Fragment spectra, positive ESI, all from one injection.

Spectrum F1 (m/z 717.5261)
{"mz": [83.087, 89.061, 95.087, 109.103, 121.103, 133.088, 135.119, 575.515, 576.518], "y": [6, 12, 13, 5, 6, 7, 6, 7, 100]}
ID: Best ion formula, uncertain: C39H75NO8P+. The selected precursor is its M+1 isotope peak. tR 10.5 min.

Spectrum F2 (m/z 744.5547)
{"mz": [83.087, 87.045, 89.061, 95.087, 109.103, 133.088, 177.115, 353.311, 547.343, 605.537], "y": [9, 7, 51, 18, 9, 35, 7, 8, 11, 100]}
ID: Best ion formula, uncertain: C41H79NO8P+. tR 10.5 min.

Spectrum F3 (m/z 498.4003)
{"mz": [89.060, 133.086, 177.112, 239.149, 283.176, 327.201], "y": [100, 60, 11, 4, 7, 43], "ann": ["C4H9O2+", "C6H13O3+", "C8H17O4+", "C10H23O6+", "C12H27O7+", "C14H31O8+ (loss of C11H25N)"]}
ID: [M+NH4]+ of C25H52O8; a weak lead is CCCCCCCCCCCOCCOCCOCCOCCOCCOCCOCCO or something close to it. Likely class: Organooxygen compounds. Estimated probability 0.53. tR 10.5 min.
Chance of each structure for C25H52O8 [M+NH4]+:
- 53% CCCCCCCCCCCOCCOCCOCCOCCOCCOCCOCCO
- 47% not listed

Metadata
Source: Burkholderia
Mass spectrometer: Orbitrap ID-X
Study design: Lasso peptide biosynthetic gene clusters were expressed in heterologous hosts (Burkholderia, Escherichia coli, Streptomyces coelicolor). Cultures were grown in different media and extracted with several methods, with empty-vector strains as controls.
This injection: extract: butanol; method: Orbitrap ID-X LC-MS/MS; medium: M20
Title: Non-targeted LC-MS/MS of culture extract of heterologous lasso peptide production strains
Keywords: Lasso Peptides, Heterologous Production, Natural Products
